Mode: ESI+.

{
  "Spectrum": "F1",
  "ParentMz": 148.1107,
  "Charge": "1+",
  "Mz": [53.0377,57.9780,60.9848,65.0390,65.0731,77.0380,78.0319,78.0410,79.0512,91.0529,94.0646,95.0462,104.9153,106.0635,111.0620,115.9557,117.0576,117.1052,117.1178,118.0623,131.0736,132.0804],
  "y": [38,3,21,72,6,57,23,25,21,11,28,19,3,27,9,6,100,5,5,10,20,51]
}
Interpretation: Ion C10H14N+, likely [M+H]+ of C10H13N; structure open. Observed at 7.8 min.
Structure candidates for C10H13N [M+H]+, most likely first: N-methyl-1,2,3,4-tetrahydroquinoline, CN1CCCc2ccccc21, p=23% | Actinidine, Cc1cncc2c1CCC2C, p=20% | 2-Methyltetrahydroquinoline, CC1CCc2ccccc2N1, p=9% | none of these, p=48%
Assigned peaks: 53.0377 C4H5+ (C6H9N lost) | 65.0390 C5H5+ (C5H9N lost) | 77.0380 C6H5+ (C4H9N lost) | 91.0529 C7H7+ (C3H7N lost) | 94.0646 C6H8N+ (C4H6 lost) | 106.0635 C7H8N+ (C3H6 lost) | 132.0804 C9H10N+ (CH4 lost)

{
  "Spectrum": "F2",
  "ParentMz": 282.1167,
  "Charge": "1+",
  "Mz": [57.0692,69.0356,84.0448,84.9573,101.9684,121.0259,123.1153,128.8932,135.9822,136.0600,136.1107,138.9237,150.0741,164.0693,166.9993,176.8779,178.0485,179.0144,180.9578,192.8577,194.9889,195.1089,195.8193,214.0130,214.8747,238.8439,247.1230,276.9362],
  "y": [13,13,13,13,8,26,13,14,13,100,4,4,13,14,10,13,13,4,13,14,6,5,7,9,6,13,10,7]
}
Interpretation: Ion formula probably C11H16N5O4+. Observed at 3.0 min.
Assigned peaks: 57.0692 C4H9+ | 121.0259 C5H3N3O+• | 136.0600 C5H6N5+ | 136.1107 C9H14N+ | 150.0741 C5H12NO4+ | 164.0693 C9H10NO2+ | 178.0485 C9H8NO3+

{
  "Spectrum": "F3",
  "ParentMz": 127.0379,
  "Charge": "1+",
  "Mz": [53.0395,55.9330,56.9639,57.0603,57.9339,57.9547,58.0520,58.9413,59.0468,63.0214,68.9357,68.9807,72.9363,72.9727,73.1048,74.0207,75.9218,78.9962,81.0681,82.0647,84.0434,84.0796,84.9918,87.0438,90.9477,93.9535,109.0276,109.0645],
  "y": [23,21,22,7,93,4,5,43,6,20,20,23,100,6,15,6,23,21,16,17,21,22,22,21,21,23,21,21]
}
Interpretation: Losses from the precursor: H2O to 109.0276, C3H6 to 84.9918, CH2O2 + H2O to 63.0214. Fragments with one fitting formula: 87.0438 C4H7O2+. Observed at 3.7 min.

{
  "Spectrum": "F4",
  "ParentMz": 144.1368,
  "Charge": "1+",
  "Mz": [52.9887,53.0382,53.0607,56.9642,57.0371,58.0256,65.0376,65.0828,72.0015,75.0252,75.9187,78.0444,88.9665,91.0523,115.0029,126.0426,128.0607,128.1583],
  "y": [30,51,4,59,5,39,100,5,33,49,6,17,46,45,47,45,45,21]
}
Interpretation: Ion formula probably C8H18NO+. Much of the strong signal is not assigned to this ion. Observed at 25.1 min.

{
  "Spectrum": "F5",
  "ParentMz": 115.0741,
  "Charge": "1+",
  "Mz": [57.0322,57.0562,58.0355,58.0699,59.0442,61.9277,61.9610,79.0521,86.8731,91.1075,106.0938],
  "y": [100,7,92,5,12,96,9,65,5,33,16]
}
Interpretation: Ion C6H11O2+, likely [M+H]+ of C6H10O2; structure open. Much of the strong signal is not assigned to this ion. Observed at 37.8 min.

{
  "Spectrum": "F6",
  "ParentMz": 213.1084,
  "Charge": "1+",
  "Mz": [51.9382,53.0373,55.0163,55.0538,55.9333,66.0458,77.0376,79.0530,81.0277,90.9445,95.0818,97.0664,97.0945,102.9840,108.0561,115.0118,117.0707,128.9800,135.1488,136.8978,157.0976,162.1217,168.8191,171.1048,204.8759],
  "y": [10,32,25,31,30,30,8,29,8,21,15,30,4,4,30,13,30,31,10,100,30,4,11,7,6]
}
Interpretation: Fragments with one fitting formula: 55.0538 C4H7+. Observed at 7.6 min.

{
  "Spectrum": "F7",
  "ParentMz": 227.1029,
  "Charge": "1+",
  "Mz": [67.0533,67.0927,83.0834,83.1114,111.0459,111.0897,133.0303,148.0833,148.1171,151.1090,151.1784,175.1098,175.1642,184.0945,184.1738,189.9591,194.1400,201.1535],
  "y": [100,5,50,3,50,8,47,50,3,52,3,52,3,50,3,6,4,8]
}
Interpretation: Ion formula probably C13H16NaO2+. This scan alone may not settle the call. Much of the strong signal is not assigned to this ion. Observed at 27.1 min.

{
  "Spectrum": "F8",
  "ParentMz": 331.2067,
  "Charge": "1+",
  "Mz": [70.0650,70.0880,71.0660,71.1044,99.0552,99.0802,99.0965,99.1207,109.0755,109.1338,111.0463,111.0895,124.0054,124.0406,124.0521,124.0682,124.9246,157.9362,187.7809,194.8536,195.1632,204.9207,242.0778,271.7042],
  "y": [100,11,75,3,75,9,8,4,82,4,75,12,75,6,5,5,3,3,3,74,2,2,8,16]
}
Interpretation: Fragments with one fitting formula: 109.0755 C6H9N2+, 99.0802 C6H11O+, 99.0552 C4H7N2O+, 70.0650 C4H8N+. Observed at 22.4 min.

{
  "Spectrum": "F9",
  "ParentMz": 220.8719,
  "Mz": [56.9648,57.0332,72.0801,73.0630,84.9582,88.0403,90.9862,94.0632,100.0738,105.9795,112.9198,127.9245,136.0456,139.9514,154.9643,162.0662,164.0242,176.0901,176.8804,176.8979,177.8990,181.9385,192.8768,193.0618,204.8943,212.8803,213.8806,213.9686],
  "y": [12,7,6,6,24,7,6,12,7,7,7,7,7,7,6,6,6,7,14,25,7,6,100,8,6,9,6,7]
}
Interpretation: Losses from the precursor: CO to 192.8768. Observed at 2.0 min.

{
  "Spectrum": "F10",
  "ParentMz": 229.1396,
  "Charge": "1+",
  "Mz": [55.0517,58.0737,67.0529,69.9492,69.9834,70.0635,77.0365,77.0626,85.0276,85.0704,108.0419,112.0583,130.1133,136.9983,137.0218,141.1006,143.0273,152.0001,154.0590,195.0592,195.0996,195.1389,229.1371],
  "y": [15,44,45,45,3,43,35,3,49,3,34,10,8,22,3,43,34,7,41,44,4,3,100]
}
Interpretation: Unknown. Observed at 21.1 min.

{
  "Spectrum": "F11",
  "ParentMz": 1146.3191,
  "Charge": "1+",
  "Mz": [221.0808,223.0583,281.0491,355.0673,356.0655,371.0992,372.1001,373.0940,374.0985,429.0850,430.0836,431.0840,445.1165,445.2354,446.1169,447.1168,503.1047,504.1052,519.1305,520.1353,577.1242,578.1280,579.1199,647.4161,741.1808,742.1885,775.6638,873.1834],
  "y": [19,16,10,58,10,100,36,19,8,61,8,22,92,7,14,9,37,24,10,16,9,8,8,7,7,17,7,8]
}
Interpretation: Reads as siloxane background ion. This scan alone may not settle the call. Observed at 38.1 min.

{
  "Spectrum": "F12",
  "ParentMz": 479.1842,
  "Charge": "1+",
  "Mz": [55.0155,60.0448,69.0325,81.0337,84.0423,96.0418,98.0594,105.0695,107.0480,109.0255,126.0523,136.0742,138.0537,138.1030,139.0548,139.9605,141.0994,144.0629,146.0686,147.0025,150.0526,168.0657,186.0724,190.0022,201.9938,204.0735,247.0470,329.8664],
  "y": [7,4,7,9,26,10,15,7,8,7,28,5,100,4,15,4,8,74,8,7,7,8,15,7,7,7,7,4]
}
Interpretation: The ion is C19H31N2O12+. This scan alone may not settle the call. Observed at 3.0 min.

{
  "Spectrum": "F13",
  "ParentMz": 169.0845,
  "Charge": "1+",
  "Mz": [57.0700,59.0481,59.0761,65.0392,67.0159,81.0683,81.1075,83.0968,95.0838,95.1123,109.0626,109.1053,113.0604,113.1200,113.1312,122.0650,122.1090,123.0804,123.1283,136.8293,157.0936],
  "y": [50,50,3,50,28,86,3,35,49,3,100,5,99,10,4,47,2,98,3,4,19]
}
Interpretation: The ion is C9H13O3+. This scan alone may not settle the call. Observed at 37.4 min.

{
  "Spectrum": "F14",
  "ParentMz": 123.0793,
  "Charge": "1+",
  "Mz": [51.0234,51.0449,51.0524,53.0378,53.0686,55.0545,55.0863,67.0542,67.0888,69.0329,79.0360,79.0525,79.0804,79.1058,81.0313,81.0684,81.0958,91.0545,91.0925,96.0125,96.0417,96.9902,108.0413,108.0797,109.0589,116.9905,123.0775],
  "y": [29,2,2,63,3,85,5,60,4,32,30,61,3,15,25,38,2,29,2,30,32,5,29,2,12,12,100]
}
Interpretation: Losses from the precursor: C2H2O to 81.0684. Formula candidates: C8H11O+ 0.71. Top candidate: [M+H]+ of C8H10O. Assuming C8H11O+: fragments: 91.0545 C7H7+, 81.0684 C6H9+, 79.0525 C6H7+, 69.0329 C4H5O+, 67.0542 C5H7+, 55.0545 C4H7+, 53.0378 C4H5+, 51.0234 C4H3+. Observed at 33.8 min.

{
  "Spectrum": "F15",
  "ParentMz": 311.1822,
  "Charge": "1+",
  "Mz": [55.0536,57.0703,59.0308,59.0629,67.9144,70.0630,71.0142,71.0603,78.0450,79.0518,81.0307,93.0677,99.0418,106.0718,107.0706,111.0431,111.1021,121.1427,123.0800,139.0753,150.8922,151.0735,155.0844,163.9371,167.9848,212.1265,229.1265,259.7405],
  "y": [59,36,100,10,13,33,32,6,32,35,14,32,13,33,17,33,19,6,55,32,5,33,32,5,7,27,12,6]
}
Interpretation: Ion formula probably C17H27O5+. This scan alone may not settle the call. Observed at 27.5 min.

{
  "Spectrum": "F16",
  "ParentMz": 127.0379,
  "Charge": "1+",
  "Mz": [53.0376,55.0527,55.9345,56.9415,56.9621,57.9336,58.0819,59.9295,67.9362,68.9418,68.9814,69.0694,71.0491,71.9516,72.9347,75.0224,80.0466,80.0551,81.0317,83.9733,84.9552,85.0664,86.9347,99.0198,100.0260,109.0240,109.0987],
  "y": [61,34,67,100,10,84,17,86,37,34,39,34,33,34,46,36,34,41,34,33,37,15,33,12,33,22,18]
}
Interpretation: The ion is C6H7O3+. Much of the strong signal is not assigned to this ion. Observed at 14.7 min.

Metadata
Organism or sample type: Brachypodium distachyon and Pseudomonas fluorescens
Acquired on: 6520 Quadrupole Time-of-Flight LC/MS
Sample: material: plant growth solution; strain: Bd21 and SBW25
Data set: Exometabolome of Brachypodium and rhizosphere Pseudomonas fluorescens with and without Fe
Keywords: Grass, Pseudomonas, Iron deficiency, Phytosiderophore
